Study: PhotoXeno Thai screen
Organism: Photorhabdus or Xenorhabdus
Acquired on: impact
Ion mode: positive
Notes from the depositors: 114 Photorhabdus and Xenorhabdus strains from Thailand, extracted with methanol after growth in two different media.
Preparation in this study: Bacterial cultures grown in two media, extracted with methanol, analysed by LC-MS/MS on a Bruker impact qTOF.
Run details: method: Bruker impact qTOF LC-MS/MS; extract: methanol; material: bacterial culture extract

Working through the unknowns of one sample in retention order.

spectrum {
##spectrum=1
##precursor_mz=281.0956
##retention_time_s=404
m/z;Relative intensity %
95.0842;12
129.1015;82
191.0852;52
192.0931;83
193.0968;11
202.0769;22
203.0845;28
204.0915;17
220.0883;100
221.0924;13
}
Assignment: Reads as calcium adduct ion (CaC14H22OCl+).

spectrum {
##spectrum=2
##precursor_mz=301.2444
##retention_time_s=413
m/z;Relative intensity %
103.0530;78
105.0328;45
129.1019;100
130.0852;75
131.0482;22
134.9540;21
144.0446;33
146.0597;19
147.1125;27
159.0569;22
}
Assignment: C16H33N2O3+; most likely C16H32N2O3 as [M+H]+. No structure assigned. This scan alone may not settle the call.
Chance of each structure for C16H32N2O3 [M+H]+: Lys-C10:0, CCCCCCCCCC(=O)NC(CCCCN)C(=O)O (29%) | other (71%)
Peak formulas, by exact mass: 147.1125: C6H15N2O2+ | 131.0482: C9H7O+ | 130.0852: C6H12NO2+ | 105.0328: C7H5O+ | 103.0530: C8H7+

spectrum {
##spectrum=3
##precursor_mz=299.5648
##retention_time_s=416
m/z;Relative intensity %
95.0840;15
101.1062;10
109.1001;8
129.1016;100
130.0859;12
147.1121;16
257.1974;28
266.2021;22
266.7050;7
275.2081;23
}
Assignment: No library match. No formula scored well.

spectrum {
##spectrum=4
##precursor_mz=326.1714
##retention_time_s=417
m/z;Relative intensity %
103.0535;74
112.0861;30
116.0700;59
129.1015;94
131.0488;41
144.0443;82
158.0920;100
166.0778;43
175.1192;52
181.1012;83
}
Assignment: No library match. No formula scored well. Small ions: 116.0700 C5H10NO2+.

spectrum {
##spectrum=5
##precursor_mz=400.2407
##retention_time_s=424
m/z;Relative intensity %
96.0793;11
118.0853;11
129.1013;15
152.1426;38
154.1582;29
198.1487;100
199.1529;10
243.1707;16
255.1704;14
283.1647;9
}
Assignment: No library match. Candidate ion formulas, none certain: C19H34N3O6+, score 0.17. Small ions: 154.1582 C10H20N+, 118.0853 C5H12NO2+.

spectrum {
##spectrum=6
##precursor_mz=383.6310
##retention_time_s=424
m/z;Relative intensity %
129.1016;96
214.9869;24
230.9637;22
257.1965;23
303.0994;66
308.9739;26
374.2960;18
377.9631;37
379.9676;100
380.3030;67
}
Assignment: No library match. No formula scored well.

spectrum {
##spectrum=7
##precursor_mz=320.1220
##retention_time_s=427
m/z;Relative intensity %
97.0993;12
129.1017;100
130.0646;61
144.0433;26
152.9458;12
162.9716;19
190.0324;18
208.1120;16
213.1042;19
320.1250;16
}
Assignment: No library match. No formula scored well. Small ions: 97.0993 C7H13+.

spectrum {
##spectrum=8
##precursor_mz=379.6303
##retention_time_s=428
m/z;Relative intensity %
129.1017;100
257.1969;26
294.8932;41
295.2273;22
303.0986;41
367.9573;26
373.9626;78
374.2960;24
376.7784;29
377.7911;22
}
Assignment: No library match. No formula scored well.

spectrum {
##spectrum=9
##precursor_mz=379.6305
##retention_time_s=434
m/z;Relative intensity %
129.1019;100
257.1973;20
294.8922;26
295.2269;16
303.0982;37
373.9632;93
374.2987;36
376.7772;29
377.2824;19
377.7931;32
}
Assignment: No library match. No formula scored well.

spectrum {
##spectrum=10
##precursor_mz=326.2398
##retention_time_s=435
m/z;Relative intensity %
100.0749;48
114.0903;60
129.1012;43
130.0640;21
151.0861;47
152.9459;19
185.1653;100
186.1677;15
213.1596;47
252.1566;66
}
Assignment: Best ion formula, uncertain: C17H32N3O3+. May be an in-source fragment.
Peak formulas, by exact mass: 252.1566: C14H22NO3+ loss of C3H10N2 | 213.1596: C11H21N2O2+ | 185.1653: C10H21N2O+ | 151.0861: C8H11N2O+ | 130.0640: C9H8N+ | 114.0903: C6H12NO+ | 100.0749: C5H10NO+

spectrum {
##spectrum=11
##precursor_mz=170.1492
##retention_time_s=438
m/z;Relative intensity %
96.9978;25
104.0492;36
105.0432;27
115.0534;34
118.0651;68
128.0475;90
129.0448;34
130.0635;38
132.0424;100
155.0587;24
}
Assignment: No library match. No formula scored well.

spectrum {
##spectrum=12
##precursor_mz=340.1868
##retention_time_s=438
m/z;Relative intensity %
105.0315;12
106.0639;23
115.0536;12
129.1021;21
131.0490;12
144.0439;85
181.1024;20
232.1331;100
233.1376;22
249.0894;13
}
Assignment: Best ion formula, uncertain: C21H26NO3+. This scan alone may not settle the call.
Peak formulas, by exact mass: 232.1331: C14H18NO2+ | 144.0439: C9H6NO+ | 131.0490: C9H7O+ | 115.0536: C9H7+ | 106.0639: C7H8N+ | 105.0315: C7H5O+

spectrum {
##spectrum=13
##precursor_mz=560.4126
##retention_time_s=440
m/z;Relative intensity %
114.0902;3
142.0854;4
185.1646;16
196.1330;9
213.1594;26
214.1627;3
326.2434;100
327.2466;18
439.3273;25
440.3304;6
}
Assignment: Tentatively CNC(C(=O)NC(C(=O)N(C)C(C(=O)N(C)C(C(=O)NCCc1ccccc1)C(C)C)C(C)C)C(C)C)C(C)C or a related isomer (C31H53N5O4, [M+H]+). Likely class: Carboxylic acids and derivatives.
Chance of each structure for C31H53N5O4 [M+H]+: CNC(C(=O)NC(C(=O)N(C)C(C(=O)N(C)C(C(=O)NCCc1ccccc1)C(C)C)C(C)C)C(C)C)C(C)C (55%) | CC(C)C(N)C(=O)N(C)C(C(=O)N(C)C(C(=O)N(C)C(C(=O)NCCc1ccccc1)C(C)C)C(C)C)C(C)C (in silico) (4%) | other (41%)
Peak formulas, by exact mass: 213.1594: C11H21N2O2+ | 196.1330: C11H18NO2+ | 185.1646: C10H21N2O+

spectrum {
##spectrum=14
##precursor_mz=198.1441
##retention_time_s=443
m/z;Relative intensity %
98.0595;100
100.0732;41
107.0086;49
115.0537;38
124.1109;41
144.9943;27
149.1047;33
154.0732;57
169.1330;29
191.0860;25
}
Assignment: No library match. No formula scored well.

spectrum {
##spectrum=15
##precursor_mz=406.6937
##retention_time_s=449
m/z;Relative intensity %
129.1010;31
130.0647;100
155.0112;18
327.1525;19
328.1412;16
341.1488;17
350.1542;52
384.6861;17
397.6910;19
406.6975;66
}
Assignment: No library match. No formula scored well.

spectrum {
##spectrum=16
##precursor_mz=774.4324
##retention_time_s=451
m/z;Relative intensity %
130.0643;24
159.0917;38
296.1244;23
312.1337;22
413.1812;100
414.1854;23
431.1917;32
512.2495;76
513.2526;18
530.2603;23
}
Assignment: C38H60N7O10+; most likely C38H59N7O10 as [M+H]+. No structure assigned.
Peak formulas, by exact mass: 530.2603: C26H36N5O7+ | 159.0917: C10H11N2+ | 130.0643: C9H8N+

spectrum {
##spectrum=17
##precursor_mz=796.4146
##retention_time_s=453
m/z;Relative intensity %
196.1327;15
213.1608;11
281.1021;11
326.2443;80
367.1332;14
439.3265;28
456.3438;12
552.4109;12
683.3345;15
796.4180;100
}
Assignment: C38H59N7NaO10+; most likely C38H59N7O10 as [M+Na]+. No structure assigned. Another ion of the same compound would help confirm this.
Peak formulas, by exact mass: 796.4180: precursor | 196.1327: C11H18NO2+

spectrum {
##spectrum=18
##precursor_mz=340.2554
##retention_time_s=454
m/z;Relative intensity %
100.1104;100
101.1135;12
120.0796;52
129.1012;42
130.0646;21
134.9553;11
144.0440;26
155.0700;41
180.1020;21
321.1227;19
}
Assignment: Best ion formula, uncertain: C18H34N3O3+. May be an in-source fragment.
Peak formulas, by exact mass: 180.1020: C10H14NO2+ | 155.0700: C8H11O3+ | 144.0440: C9H6NO+ | 130.0646: C9H8N+ | 120.0796: C8H10N+ | 100.1104: C6H14N+

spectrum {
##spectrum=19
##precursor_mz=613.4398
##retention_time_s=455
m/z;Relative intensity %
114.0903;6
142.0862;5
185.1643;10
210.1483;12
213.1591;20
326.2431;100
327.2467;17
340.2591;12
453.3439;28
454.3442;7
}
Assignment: Tentatively CNC(C(=O)N(C)C(C(=O)N(C)C(C(=O)N(C)C(C(=O)NCCc1c[nH]c2ccccc12)C(C)C)C(C)C)C(C)C)C(C)C or a related isomer (C34H56N6O4, [M+H]+). Likely class: Carboxylic acids and derivatives.
Peak formulas, by exact mass: 213.1591: C11H21N2O2+ | 210.1483: C12H20NO2+ | 185.1643: C10H21N2O+ | 142.0862: C7H12NO2+ | 114.0903: C6H12NO+

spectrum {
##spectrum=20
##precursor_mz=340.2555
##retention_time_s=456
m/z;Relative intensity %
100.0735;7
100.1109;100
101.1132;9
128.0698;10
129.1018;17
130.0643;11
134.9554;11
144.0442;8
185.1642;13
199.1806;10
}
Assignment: Best ion formula, uncertain: C18H34N3O3+. May be an in-source fragment.
Peak formulas, by exact mass: 199.1806: C11H23N2O+ | 185.1642: C10H21N2O+ | 144.0442: C9H6NO+ | 130.0643: C9H8N+ | 128.0698: C6H10NO2+ | 100.1109: C6H14N+ | 100.0735: C5H10NO+

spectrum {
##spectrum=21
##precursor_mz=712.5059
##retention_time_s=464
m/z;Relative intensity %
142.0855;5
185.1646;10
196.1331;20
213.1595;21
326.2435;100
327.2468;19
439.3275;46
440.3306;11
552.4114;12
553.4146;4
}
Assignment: Tentatively Rhabdopeptide J, CNC(C(=O)NC(C(=O)N(C)C(C(=O)N(C)C(C(=O)N(C)C(C(=O)NCCc1c[nH]c2ccccc12)C(C)C)C(C)C)C(C)C)C(C)C)C(C)C or a related isomer (C39H65N7O5, [M+H]+). Likely class: Carboxylic acids and derivatives.
Chance of each structure for C39H65N7O5 [M+H]+: Rhabdopeptide J, CNC(C(=O)NC(C(=O)N(C)C(C(=O)N(C)C(C(=O)N(C)C(C(=O)NCCc1c[nH]c2ccccc12)C(C)C)C(C)C)C(C)C)C(C)C)C(C)C (37%) | CC(C)C(N)C(=O)N(C)C(C(=O)N(C)C(C(=O)N(C)C(C(=O)N(C)C(C(=O)NCCc1c[nH]c2ccccc12)C(C)C)C(C)C)C(C)C)C(C)C (in silico) (3%) | other (60%)
Peak formulas, by exact mass: 213.1595: C11H21N2O2+ | 196.1331: C11H18NO2+ | 185.1646: C10H21N2O+ | 142.0855: C7H12NO2+

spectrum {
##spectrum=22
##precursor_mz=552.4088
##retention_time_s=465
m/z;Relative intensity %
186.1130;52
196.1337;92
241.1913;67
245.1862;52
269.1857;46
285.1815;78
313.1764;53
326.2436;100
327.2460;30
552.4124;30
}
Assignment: Best ion formula, uncertain: C29H54N5O5+. Another ion of the same compound would help confirm this.
Peak formulas, by exact mass: 552.4124: precursor | 326.2436: C17H32N3O3+ | 313.1764: C15H25N2O5+ | 196.1337: C11H18NO2+ | 186.1130: C9H16NO3+

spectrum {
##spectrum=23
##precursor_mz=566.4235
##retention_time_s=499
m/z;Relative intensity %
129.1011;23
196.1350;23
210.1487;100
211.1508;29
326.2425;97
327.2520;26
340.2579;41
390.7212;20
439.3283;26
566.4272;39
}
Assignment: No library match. No formula scored well.

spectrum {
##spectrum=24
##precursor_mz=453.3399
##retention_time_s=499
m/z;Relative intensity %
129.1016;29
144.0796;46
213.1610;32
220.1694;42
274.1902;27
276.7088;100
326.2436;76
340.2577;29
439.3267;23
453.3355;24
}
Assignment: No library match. No formula scored well.

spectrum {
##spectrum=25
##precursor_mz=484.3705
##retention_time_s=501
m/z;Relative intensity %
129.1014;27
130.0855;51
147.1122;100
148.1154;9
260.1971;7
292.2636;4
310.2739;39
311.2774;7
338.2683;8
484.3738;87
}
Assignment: C26H50N3O5+; most likely C26H49N3O5 as [M+H]+. No structure assigned.
Peak formulas, by exact mass: 484.3738: precursor | 338.2683: C20H36NO3+ | 310.2739: C19H36NO2+ | 292.2636: C19H34NO+ | 147.1122: C6H15N2O2+ | 130.0855: C6H12NO2+

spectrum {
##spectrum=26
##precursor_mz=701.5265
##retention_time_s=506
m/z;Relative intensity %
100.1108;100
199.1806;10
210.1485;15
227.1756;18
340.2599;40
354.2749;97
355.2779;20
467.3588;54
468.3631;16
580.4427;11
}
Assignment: Likely Rhabdopeptide 700.5, CNC(C(=O)N(C)C(CC(C)C)C(=O)N(C)C(C(=O)N(C)C(C(=O)N(C)C(C(=O)NCCc1ccccc1)C(C)C)C(C)C)C(C)C)C(C)C or a close isomer (C39H68N6O5, [M+H]+). Likely class: Carboxylic acids and derivatives.
Peak formulas, by exact mass: 210.1485: C12H20NO2+ | 199.1806: C11H23N2O+ | 100.1108: C6H14N+

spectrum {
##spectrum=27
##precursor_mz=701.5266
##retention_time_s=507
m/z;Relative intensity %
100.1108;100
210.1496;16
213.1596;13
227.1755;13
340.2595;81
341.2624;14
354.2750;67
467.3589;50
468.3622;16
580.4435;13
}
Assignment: Likely Rhabdopeptide 700.5, CNC(C(=O)N(C)C(CC(C)C)C(=O)N(C)C(C(=O)N(C)C(C(=O)N(C)C(C(=O)NCCc1ccccc1)C(C)C)C(C)C)C(C)C)C(C)C or a close isomer (C39H68N6O5, [M+H]+). Likely class: Carboxylic acids and derivatives.
Peak formulas, by exact mass: 213.1596: C11H21N2O2+ | 210.1496: C12H20NO2+ | 100.1108: C6H14N+

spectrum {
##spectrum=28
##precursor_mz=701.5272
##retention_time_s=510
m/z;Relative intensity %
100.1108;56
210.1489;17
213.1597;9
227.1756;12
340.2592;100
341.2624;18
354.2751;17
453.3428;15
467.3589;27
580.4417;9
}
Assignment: Likely Rhabdopeptide 700.5, CNC(C(=O)N(C)C(CC(C)C)C(=O)N(C)C(C(=O)N(C)C(C(=O)N(C)C(C(=O)NCCc1ccccc1)C(C)C)C(C)C)C(C)C)C(C)C or a close isomer (C39H68N6O5, [M+H]+). Likely class: Carboxylic acids and derivatives.
Peak formulas, by exact mass: 213.1597: C11H21N2O2+ | 210.1489: C12H20NO2+ | 100.1108: C6H14N+

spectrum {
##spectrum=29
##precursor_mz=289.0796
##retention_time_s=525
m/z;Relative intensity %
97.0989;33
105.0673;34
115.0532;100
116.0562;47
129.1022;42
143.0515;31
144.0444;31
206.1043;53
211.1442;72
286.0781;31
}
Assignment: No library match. No formula scored well. Small ions: 97.0989 C7H13+.

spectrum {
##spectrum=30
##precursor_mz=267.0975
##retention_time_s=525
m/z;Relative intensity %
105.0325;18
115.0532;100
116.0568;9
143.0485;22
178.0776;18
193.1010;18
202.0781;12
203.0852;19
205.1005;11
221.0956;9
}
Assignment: Best ion formula, uncertain: C17H15O3+. This scan alone may not settle the call.
Peak formulas, by exact mass: 221.0956: C16H13O+ loss of CH2O2 | 205.1005: C16H13+ loss of CH2O3 | 203.0852: C16H11+ loss of CH2O2 + H2O | 193.1010: C15H13+ loss of C2H2O3 | 143.0485: C10H7O+ | 115.0532: C9H7+ | 105.0325: C7H5O+

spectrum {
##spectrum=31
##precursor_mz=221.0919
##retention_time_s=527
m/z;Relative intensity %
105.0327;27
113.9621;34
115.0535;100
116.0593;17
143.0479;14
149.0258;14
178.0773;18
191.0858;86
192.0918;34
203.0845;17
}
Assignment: C16H13O+; most likely C16H12O as [M+H]+. No structure assigned.
Chance of each structure for C16H12O [M+H]+: 2,5-diphenylfuran, c1ccc(-c2ccc(-c3ccccc3)o2)cc1 (14%) | 2-benzylidene-3H-inden-1-one, O=C1C(=Cc2ccccc2)Cc2ccccc21 (10%) | 2,4-diphenylfuran, c1ccc(-c2coc(-c3ccccc3)c2)cc1 (5%) | other (71%)
Peak formulas, by exact mass: 203.0845: C16H11+ loss of H2O | 191.0858: C15H11+ loss of CH2O | 143.0479: C10H7O+ loss of C6H6 | 115.0535: C9H7+ | 105.0327: C7H5O+

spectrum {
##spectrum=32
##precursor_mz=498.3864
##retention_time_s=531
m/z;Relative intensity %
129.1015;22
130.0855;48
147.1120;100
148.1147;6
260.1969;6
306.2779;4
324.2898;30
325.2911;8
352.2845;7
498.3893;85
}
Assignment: C27H52N3O5+; most likely C27H51N3O5 as [M+H]+. No structure assigned.
Peak formulas, by exact mass: 498.3893: precursor | 352.2845: C21H38NO3+ | 324.2898: C20H38NO2+ | 306.2779: C20H36NO+ | 147.1120: C6H15N2O2+ | 130.0855: C6H12NO2+

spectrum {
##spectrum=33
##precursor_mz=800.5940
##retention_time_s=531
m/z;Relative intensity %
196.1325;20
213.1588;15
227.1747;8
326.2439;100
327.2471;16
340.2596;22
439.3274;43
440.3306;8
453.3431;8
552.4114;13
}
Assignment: C44H78N7O6+; most likely C44H77N7O6 as [M+H]+. No structure assigned. Likely class: Carboxylic acids and derivatives.
Chance of each structure for C44H77N7O6 [M+H]+: CNC(C(=O)NC(C(=O)N(C)C(C(=O)N(C)C(C(=O)N(C)C(C(=O)N(C)C(CC(C)C)C(=O)NCCc1ccccc1)C(C)C)C(C)C)C(C)C)C(C)C)C(C)C (in silico) (12%) | Rhabdopeptide 5, CNC(CC(C)C)C(=O)N(C)C(C(=O)NC(C(=O)N(C)C(C(=O)N(C)C(C(=O)N(C)C(C(=O)NCCc1ccccc1)C(C)C)C(C)C)C(C)C)C(C)C)C(C)C (6%) | other (82%)
Peak formulas, by exact mass: 227.1747: C12H23N2O2+ | 213.1588: C11H21N2O2+ | 196.1325: C11H18NO2+

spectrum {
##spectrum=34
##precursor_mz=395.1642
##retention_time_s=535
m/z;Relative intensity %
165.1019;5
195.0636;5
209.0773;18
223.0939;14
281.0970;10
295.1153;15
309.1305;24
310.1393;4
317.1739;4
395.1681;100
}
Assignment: Best ion formula, uncertain: C18H28NaO8+. This scan alone may not settle the call.
Peak formulas, by exact mass: 395.1681: precursor | 317.1739: C17H26NaO4+ loss of CH2O4
